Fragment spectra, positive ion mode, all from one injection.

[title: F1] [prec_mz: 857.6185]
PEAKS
109.0976 92
133.0826 129
137.1271 79
178.9050 86
211.1362 86
221.1324 76 (C17H17+)
283.2812 125
311.2953 999 (C20H39O2+)
312.2675 86
312.2986 198
313.3171 122
353.2222 82
454.3247 92
473.3303 76
530.3560 129
618.4919 82
798.8816 76
820.2958 92
838.8408 76
853.5272 115
854.6209 86
857.6214 201 (C44H89O15+ (precursor))
//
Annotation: Best ion formula, uncertain: C44H89O15+. This scan alone may not settle the call. Retention 7.8 min.
Possible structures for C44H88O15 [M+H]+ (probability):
- CCCCCCCCCCCCCCCCCC(=O)OCCOCCOCCOCCOCCOCCOCCOCCOCCOCCOCCOCCOCCO (in silico), p=12%
- not listed, p=88%

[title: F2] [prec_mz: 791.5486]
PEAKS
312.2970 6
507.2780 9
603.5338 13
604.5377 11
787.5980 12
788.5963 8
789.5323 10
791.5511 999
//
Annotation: Composition C40H80NaO13+; not identified further. This ion alone may not settle the call. Retention 7.9 min.

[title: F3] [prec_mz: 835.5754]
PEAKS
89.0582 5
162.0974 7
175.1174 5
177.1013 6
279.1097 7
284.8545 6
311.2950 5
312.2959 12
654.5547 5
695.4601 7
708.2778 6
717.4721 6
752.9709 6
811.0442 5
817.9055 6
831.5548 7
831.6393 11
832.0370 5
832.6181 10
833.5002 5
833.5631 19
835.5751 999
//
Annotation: Best ion formula, uncertain: C42H84NaO14+. This ion alone may not settle the call. Retention 7.9 min.

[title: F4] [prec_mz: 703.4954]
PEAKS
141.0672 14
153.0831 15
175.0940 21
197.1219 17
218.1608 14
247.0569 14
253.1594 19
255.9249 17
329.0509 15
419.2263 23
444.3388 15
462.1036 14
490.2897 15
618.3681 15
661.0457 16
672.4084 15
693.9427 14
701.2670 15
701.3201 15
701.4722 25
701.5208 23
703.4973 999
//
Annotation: Best ion formula, uncertain: C36H72NaO11+. This scan alone may not settle the call. Retention 7.9 min.

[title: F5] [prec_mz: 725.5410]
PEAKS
89.0622 61
133.0871 64
270.7829 37
283.2350 35
311.2948 999 (C20H39O2+)
312.3060 157
417.3589 45
427.3561 35
443.3792 79
549.4326 31
721.5009 34
722.4828 31
723.4743 32
//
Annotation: Best ion formula, uncertain: C38H77O12+. Retention 7.9 min.
Possible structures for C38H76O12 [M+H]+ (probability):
- CCCCCCCCCCCCCCCCCC(=O)OCCOCCOCCOCCOCCOCCOCCOCCOCCOCCO, p=10%
- not listed, p=90%

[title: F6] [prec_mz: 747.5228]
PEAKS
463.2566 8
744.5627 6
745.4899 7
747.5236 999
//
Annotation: Best ion formula, uncertain: C38H76NaO12+. This scan alone may not settle the call. Retention 7.9 min.

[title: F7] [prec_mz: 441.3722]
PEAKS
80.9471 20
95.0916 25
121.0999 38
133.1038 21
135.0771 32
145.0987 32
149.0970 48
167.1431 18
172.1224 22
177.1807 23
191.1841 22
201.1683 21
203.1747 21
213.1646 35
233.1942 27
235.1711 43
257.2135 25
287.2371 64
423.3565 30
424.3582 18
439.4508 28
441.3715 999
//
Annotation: Composition C30H49O2+; not identified further. Retention 7.9 min.

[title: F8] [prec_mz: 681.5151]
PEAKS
133.0725 40
184.0808 57
202.1249 47
256.2314 50
264.0667 41
309.1863 47
311.2407 41
311.2951 999 (C20H39O2+)
312.3024 196
313.3089 66 (C20H41O2+)
368.7261 43
423.3641 41
469.3562 43
576.1238 43
611.3860 40
630.9465 54
670.3640 40
677.9003 43
678.2043 43
678.4214 104
678.9328 72
679.4494 140
//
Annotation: Ion C36H73O11+, likely [M+H]+ of C36H72O11; structure open. Likely class: Fatty Acyls. Retention 7.9 min.
Possible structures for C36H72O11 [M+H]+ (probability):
- CCCCCCCCCCCCCCCCCC(=O)OCCOCCOCCOCCOCCOCCOCCOCCOCCO, p=39%
- not listed, p=61%

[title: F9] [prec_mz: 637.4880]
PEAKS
89.0324 34
133.0853 69
133.0975 57
177.1151 44
311.2042 41
311.2935 999 (C20H39O2+)
312.2980 232
312.3282 60
502.3399 32
627.3568 39
634.4105 38
634.4737 38
635.4071 46
637.4791 116
//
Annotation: Best ion formula, uncertain: C34H69O10+. This scan alone may not settle the call. Retention 7.9 min.
Possible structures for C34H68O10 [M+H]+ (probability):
- CCCCCCCCCCCCCCCCCC(=O)OCCOCCOCCOCCOCCOCCOCCOCCO, p=25%
- CC(C)CCCCCCCCCCCCCCC(=O)OCCOCCOCCOCCOCCOCCOCCOCCO, p=3%
- not listed, p=72%

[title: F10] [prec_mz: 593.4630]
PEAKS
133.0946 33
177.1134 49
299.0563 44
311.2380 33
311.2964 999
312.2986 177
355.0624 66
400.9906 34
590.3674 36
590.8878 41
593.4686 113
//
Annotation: Composition C32H65O9+; not identified further. This scan alone may not settle the call. Retention 7.9 min.

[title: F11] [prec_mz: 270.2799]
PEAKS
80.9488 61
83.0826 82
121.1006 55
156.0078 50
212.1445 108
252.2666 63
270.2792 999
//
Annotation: Best ion formula, uncertain: C17H36NO+. This scan alone may not settle the call. Retention 7.9 min.

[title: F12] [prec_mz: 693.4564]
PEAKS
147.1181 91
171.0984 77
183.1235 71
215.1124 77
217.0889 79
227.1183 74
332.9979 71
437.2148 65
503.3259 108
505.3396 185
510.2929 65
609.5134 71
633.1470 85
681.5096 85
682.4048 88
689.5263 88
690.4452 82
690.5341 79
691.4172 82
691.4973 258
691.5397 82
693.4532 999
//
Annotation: Composition C37H66NaO10+; not identified further. This scan alone may not settle the call. Retention 8.0 min.

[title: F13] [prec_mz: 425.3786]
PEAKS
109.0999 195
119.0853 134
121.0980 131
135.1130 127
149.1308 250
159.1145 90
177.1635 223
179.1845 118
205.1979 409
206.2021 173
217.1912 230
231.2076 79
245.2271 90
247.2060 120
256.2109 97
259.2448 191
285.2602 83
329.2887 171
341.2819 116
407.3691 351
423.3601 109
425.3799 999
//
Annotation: By mass alone: 135.1130 C5H15N2O2+, 119.0853 C9H11+. No confident formula. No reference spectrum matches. Retention 8.0 min.

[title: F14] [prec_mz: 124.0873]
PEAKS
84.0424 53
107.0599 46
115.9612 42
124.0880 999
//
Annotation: Best ion formula, uncertain: C6H10N3+. This scan alone may not settle the call. Retention 8.1 min.

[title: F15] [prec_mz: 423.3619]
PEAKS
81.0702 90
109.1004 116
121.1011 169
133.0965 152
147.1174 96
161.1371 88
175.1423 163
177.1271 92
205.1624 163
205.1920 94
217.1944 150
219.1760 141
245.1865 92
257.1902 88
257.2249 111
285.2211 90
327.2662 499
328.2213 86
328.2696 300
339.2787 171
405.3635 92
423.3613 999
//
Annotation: Best ion formula, uncertain: C30H47O+. Retention 8.2 min.

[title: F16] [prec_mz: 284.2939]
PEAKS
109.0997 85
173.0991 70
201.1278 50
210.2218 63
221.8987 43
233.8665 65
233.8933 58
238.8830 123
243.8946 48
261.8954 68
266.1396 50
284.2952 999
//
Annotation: Best ion formula, uncertain: C18H38NO+. Retention 8.2 min.

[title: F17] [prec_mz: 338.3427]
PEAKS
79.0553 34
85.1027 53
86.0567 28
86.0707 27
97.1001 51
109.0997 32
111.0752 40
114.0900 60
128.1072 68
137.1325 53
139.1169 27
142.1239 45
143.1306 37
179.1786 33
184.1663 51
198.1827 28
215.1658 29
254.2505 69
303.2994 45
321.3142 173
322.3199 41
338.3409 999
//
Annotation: Composition C22H44NO+; not identified further. Retention 8.2 min.

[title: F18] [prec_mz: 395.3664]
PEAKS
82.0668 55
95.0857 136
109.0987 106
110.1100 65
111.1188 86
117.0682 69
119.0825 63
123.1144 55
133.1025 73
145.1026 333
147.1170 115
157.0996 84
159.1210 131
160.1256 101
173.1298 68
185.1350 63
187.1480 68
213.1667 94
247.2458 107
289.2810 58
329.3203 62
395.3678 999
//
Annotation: Composition C29H47+; not identified further. This scan alone may not settle the call. Retention 8.2 min.

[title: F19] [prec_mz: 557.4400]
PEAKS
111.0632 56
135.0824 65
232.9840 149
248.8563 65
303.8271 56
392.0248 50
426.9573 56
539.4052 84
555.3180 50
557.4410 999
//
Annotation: Best ion formula, uncertain: C30H62NaO7+. This ion alone may not settle the call. Retention 8.3 min.

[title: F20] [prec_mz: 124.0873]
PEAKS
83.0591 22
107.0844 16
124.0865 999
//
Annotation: Composition C6H10N3+; not identified further. This scan alone may not settle the call. Retention 8.5 min.

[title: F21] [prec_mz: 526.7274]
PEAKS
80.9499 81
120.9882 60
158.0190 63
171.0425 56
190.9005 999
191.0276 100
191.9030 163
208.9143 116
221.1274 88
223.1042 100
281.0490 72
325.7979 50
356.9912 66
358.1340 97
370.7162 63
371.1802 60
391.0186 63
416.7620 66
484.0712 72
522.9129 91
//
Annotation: Reads as inorganic or metal-containing ion. This scan alone may not settle the call. Retention 9.2 min.

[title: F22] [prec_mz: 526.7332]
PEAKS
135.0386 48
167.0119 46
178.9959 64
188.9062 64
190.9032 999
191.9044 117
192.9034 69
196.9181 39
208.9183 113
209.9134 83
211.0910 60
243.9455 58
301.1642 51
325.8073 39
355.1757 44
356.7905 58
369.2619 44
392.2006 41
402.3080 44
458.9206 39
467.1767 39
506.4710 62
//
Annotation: Reads as inorganic or metal-containing ion. Retention 9.2 min.
